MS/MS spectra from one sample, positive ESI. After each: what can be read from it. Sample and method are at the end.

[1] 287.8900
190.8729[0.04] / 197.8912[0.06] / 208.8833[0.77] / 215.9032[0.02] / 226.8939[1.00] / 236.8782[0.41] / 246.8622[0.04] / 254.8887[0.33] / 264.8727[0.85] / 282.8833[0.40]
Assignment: Likely inorganic or metal-containing ion. Estimated probability 0.80. Elutes at 7.8 min.

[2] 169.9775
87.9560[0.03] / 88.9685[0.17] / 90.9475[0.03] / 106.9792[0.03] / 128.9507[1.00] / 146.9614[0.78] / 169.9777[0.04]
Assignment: Likely inorganic or metal-containing ion. Estimated probability 0.80. Elutes at 7.8 min.

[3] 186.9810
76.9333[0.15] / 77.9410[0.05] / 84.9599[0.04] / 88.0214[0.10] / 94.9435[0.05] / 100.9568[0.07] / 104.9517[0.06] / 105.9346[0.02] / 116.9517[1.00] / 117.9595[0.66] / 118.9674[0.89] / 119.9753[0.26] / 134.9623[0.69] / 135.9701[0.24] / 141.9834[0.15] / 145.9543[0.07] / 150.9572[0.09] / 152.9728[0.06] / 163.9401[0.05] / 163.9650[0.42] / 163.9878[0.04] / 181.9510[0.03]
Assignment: Likely inorganic or metal-containing ion. Estimated probability 0.80. Elutes at 7.8 min.

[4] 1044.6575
95.8945[0.05] / 97.8802[0.05] / 320.2293[0.21] (C13H30N5O4+) / 391.2684[0.34] / 431.6864[0.07] / 450.4574[0.06] / 481.2613[0.10] / 814.4953[0.09] / 1044.6578[1.00] (C52H91N7NaO13+ precursor)
Assignment: [M+Na]+ of C52H91N7O13; a weak lead is CCCC1NC(=O)C(CC(=O)O)NC(=O)C(C(C)C)NC(=O)C(CC(C)C)NC(=O)C(CC(C)C)NC(=O)C(CCC(=O)O)NC(=O)CC(CCCCCCCCCC(C)C)OC(=O)C(CC(C)C)NC1=O or something close to it. Estimated probability 0.52. Elutes at 5.8 min.

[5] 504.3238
87.0012[0.02] / 91.9150[0.03] / 263.0464[0.20] (C13H12O4P+) / 319.1094[0.40] (C17H20O4P+) / 375.1723[1.00] (C21H28O4P+) / 431.2345[0.44] (C25H36O4P+ loss of C4H11N) / 487.2988[0.29] (C29H44O4P+ loss of NH3)
Assignment: Tentatively CC(C)(C)c1cc2c(c(C(C)(C)C)c1)OP(=O)(O)Oc1c(cc(C(C)(C)C)cc1C(C)(C)C)C2 (C29H43O4P, [M+NH4]+). Estimated probability 0.63. Elutes at 5.8 min.
Candidates for C29H43O4P [M+NH4]+, with the chance of each: CC(C)(C)c1cc2c(c(C(C)(C)C)c1)OP(=O)(O)Oc1c(cc(C(C)(C)C)cc1C(C)(C)C)C2, p=63%; not listed, p=37%

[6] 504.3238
263.0464[0.18] (C13H12O4P+) / 319.1093[0.39] (C17H20O4P+) / 375.1723[1.00] (C21H28O4P+) / 431.2346[0.46] (C25H36O4P+ loss of C4H11N) / 487.2973[0.32] (C29H44O4P+ loss of NH3)
Assignment: Tentatively CC(C)(C)c1cc2c(c(C(C)(C)C)c1)OP(=O)(O)Oc1c(cc(C(C)(C)C)cc1C(C)(C)C)C2 (C29H43O4P, [M+NH4]+). Estimated probability 0.63. Elutes at 5.7 min.
Candidates for C29H43O4P [M+NH4]+, with the chance of each: CC(C)(C)c1cc2c(c(C(C)(C)C)c1)OP(=O)(O)Oc1c(cc(C(C)(C)C)cc1C(C)(C)C)C2, p=63%; not listed, p=37%

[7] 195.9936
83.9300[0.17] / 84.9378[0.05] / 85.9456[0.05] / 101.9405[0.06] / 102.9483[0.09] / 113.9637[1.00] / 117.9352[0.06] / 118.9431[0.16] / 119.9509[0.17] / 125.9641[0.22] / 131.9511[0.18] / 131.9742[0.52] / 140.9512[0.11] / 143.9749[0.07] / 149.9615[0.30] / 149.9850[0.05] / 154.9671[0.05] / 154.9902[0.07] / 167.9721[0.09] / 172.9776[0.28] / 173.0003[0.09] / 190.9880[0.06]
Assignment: Likely inorganic or metal-containing ion. Estimated probability 0.80. Elutes at 7.8 min.

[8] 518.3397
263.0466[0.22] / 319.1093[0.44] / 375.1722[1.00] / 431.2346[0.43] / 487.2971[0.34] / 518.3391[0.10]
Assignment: Mass differences fit CH5N to 487.2971. Candidate ion formulas, none certain: C30H49NO4P+, score 0.39. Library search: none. Elutes at 5.6 min.

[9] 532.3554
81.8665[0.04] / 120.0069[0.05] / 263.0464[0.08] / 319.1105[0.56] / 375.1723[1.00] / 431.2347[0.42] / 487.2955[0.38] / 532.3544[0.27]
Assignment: Candidate ion formulas, none certain: C31H51NO4P+, score 0.33. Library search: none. Elutes at 5.8 min.

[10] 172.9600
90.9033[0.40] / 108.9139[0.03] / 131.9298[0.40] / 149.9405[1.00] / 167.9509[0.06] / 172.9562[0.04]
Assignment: Likely inorganic or metal-containing ion. Estimated probability 0.80. Elutes at 7.7 min.

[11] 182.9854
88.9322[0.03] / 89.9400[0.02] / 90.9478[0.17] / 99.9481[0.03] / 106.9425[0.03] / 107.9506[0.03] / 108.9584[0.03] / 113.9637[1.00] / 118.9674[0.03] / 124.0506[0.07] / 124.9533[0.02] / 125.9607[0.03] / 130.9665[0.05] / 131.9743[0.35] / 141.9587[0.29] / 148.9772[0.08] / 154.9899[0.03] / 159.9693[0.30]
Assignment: Likely inorganic or metal-containing ion. Estimated probability 0.80. Elutes at 5.4 min.

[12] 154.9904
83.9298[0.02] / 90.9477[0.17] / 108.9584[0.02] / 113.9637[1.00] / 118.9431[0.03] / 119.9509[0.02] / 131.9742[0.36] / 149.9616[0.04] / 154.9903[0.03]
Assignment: Likely inorganic or metal-containing ion. Estimated probability 0.80. Elutes at 7.8 min.

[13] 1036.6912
84.0446[0.22] (C4H6NO+) / 86.0966[1.00] (C5H12N+) / 102.0551[0.11] (C4H8NO2+) / 183.1130[0.11] (C9H15N2O2+) / 185.1649[0.09] (C10H21N2O+) / 199.1804[0.32] (C11H23N2O+) / 201.1233[0.24] (C9H17N2O3+) / 213.1596[0.06] (C11H21N2O2+) / 227.1756[0.26] (C12H23N2O2+) / 229.1191[0.12] / 240.2316[0.09] (C15H30NO+) / 245.1861[0.09] (C12H25N2O3+) / 296.1970[0.06] (C15H26N3O3+) / 324.2523[0.07] / 328.1877[0.14] / 342.2029[0.09] / 352.2485[0.17] (C20H34NO4+) / 370.2587[0.21] (C20H36NO5+) / 441.2691[0.15] (C20H41O10+) / 483.3408[0.10] / 596.4271[0.07] / 685.4493[0.20]
Assignment: Likely formula C53H93N7O13 ([M+H]+, ion C53H94N7O13+). Class: Peptidomimetics. Estimated probability 1.00. Elutes at 5.8 min.
Candidates for C53H93N7O13 [M+H]+, with the chance of each: Surfactin C, CC(C)CCCCCCCCCC1CC(O)=NC(CCC(=O)O)C(O)=NC(CC(C)C)C(O)=NC(CC(C)C)C(O)=NC(C(C)C)C(O)=NC(CC(=O)O)C(O)=NC(CC(C)C)C(O)=NC(CC(C)C)C(=O)O1, p=30%; CCCCCCCCCCCCC1CC(=O)NC(CCC(=O)O)C(=O)NC(CC(C)C)C(=O)NC(CC(C)C)C(=O)NC(C(C)C)C(=O)NC(CC(=O)O)C(=O)NC(CC(C)C)C(=O)NC(CC(C)C)C(=O)O1, p=15%; CC(C)CCCCCCCCCCC1OC(=O)C(CC(C)C)NC(=O)C(CC(C)C)NC(=O)C(CC(=O)O)NC(=O)C(C(C)C)NC(=O)C(CC(C)C)NC(=O)C(CC(C)C)NC(=O)C(CCC(=O)O)NC1=O, p=7%; CCC(C)CCCCCCCCC1CC(O)=NC(CCC(=O)O)C(O)=NC(CC(C)C)C(O)=NC(CC(C)C)C(O)=NC(C(C)C)C(O)=NC(CC(=O)O)C(O)=NC(CC(C)C)C(O)=NC(CC(C)C)C(=O)O1, p=6%; CCC(C)CCCCCCCCC1CC(=O)NC(CCC(=O)O)C(=O)NC(CC(C)C)C(=O)NC(CC(C)C)C(=O)NC(C(C)C)C(=O)NC(CC(=O)O)C(=O)NC(CC(C)C)C(=O)NC(C(C)CC)C(=O)O1, p=5%; not listed, p=37%

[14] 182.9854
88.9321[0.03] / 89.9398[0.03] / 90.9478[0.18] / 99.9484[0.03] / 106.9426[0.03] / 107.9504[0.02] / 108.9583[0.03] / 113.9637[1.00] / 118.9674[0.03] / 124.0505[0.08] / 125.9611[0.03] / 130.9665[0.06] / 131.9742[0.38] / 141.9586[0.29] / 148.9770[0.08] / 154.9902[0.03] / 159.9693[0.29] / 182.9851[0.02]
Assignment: Likely inorganic or metal-containing ion. Estimated probability 0.80. Elutes at 5.5 min.

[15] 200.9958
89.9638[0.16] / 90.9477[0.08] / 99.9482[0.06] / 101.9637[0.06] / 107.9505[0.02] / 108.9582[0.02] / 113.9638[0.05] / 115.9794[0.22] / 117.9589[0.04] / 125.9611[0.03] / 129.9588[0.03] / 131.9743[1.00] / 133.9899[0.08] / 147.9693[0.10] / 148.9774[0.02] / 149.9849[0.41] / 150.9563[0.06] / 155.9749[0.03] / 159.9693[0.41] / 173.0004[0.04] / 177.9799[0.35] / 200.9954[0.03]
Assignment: Likely inorganic or metal-containing ion. Estimated probability 0.80. Elutes at 7.8 min.

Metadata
Listed for the study as a whole: Pseudomonas, Bacillus
Mass spectrometer: Q Exactive
Time: 24 h
Medium: LB agar
Data set: Pseud Bac timecourse 2
Repository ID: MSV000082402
